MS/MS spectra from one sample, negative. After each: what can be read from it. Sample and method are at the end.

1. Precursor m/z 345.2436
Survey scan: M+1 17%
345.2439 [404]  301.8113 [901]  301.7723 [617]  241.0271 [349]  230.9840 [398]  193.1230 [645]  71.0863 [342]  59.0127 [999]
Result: Ion formula probably C22H33O3-. A better scan would help confirm this. tR 65 s. Energy setting: 40.

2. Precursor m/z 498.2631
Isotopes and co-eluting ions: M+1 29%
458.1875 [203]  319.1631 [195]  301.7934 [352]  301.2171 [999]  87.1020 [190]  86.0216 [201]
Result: A weak lead: LPE 20:5, C25H42NO7P, [M-H]-. tR 58 s. Energy setting: 40.

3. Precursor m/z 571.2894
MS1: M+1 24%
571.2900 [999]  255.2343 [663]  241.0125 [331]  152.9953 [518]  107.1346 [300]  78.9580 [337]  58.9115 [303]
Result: The ion is C25H48O12P-. A better scan would help confirm this. tR 64 s. Energy setting: 40.

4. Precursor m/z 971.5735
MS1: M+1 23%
485.2830 [999]  469.2499 [89][C28H38O4P-]  301.8005 [55]  78.9579 [21]
Result: Ion formula probably C58H85O8P2-. This ion alone may not settle the call. tR 68 s. Energy setting: 40.

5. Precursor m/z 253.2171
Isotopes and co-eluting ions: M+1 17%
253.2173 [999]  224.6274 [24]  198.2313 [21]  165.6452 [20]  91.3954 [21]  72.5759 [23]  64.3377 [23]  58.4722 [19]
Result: Ion formula probably C16H29O2-. A better scan would help confirm this. tR 60 s. Energy setting: 40.

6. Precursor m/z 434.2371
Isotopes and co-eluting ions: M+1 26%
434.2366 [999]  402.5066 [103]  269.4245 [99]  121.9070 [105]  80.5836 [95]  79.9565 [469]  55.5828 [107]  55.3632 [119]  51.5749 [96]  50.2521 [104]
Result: The ion is C24H36NO4S-. A better scan would help confirm this. tR 56 s. Energy setting: 40.

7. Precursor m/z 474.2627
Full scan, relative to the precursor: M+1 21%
301.8032 [137]  277.2168 [999][C18H29O2-]  105.0517 [115]  66.9545 [99]
Result: Probably LPE 18:3, C23H42NO7P, as [M-H]-. tR 63 s. Energy setting: 40.

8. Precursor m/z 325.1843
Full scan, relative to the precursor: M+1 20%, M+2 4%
325.1843 [999][C18H29O3S- precursor]  197.0272 [10]  183.0114 [487][C8H7O3S-]  170.0032 [14]
Result: Tentatively 4-dodecan-6-ylbenzenesulfonic acid, CCCCCCC(CCCCC)c1ccc(S(=O)(=O)O)cc1 or a related isomer (C18H30O3S, [M-H]-). tR 59 s. Energy setting: 40.
Possible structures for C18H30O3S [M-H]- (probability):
  4-dodecan-3-ylbenzenesulfonic acid, CCCCCCCCCC(CC)c1ccc(S(=O)(=O)O)cc1: 0.30
  4-dodecan-2-ylbenzenesulfonic acid, CCCCCCCCCCC(C)c1ccc(S(=O)(=O)O)cc1: 0.09
  4-dodecan-6-ylbenzenesulfonic acid, CCCCCCC(CCCCC)c1ccc(S(=O)(=O)O)cc1: 0.03
  4-(4,6,8-trimethylnonan-3-yl)benzenesulfonic acid, CCC(c1ccc(S(=O)(=O)O)cc1)C(C)CC(C)CC(C)C: 0.03
  something else: 0.55

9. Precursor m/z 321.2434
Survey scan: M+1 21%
321.2437 [999][C20H33O3- precursor]  303.2335 [269][C20H31O2- (loss of H2O)]  301.7767 [206]  221.1548 [241][C14H21O2-]  115.9197 [160]
Result: Likely formula C20H34O3 ([M-H]-, ion C20H33O3-). tR 61 s. Energy setting: 40.

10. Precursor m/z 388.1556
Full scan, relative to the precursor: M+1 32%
388.1563 [767][C24H22NO4- precursor]  164.0345 [999][C8H6NO3-]  133.9065 [112]  85.9456 [100]
Result: Ion formula probably C24H22NO4-. A better scan would help confirm this. tR 65 s. Energy setting: 40.

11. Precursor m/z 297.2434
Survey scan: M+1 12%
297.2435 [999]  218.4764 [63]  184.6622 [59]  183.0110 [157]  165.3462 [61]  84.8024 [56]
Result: The ion is C18H33O3-. A better scan would help confirm this. tR 61 s. Energy setting: 40.

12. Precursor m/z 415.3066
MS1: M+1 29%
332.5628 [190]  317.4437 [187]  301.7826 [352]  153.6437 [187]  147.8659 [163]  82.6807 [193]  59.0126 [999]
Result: Ion formula probably C23H43O6-. A better scan would help confirm this. Much of the strong signal is not assigned to this ion. tR 62 s. Energy setting: 40.

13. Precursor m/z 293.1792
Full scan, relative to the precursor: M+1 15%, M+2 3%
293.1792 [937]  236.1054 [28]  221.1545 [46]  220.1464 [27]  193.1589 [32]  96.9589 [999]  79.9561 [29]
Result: Tentatively Myristyl sulfate, CCCCCCCCCCCCCCOS(=O)(=O)O or a related isomer (C14H30O4S, [M-H]-). tR 59 s. Energy setting: 40.

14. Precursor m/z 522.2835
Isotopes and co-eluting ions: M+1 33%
509.0839 [72]  435.2516 [249][C21H40O7P- (loss of C3H5NO2)]  326.3696 [70]  301.7921 [289]  171.0049 [81]  152.9949 [999][C3H6O5P-]  112.0287 [65]  78.9577 [463]  71.9191 [65]
Result: Probably LPS 18:1, C24H46NO9P, as [M-H]-. A better scan would help confirm this. tR 64 s. Energy setting: 40.

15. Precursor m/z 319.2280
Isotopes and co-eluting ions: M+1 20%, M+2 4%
319.2284 [999][C20H31O3- precursor]  301.8112 [134]  301.7782 [237]  167.1068 [825][C10H15O2-]  59.0128 [155]
Result: Likely formula C20H32O3 ([M-H]-, ion C20H31O3-). A better scan would help confirm this. tR 57 s. Energy setting: 40.

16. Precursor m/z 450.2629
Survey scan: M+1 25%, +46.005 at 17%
450.2613 [94][C21H41NO7P- precursor]  301.8033 [72]  253.2170 [999][C16H29O2-]  201.1685 [37]  190.2375 [43]  105.8876 [31]  91.8860 [32]  89.8979 [37]  69.0309 [37]
Result: Probably LPE 16:1, C21H42NO7P, as [M-H]-. tR 65 s. Energy setting: 40.

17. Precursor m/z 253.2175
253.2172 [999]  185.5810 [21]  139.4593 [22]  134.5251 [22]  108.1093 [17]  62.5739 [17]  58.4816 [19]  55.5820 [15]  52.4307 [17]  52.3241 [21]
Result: Ion formula probably C16H29O2-. A better scan would help confirm this. tR 69 s. Energy setting: 40.

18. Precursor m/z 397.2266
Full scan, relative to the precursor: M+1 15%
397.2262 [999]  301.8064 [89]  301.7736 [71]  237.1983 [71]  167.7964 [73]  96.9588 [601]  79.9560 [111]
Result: The ion is C18H37O7S-. A better scan would help confirm this. tR 58 s. Energy setting: 40.

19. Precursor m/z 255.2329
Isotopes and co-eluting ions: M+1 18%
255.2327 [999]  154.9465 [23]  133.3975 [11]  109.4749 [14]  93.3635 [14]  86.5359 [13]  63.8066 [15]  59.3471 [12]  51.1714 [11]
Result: Ion formula probably C16H31O2-. A better scan would help confirm this. tR 59 s. Energy setting: 40.

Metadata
Organism: Homo sapiens; Rickettsia parkeri
Mass spectrometer: Thermo Q Exactive HF hybrid Orbitrap
Treatment: Rickettsia parkeri infection
Strain: A549
Time: 4 days
Material: A549 cells
Study: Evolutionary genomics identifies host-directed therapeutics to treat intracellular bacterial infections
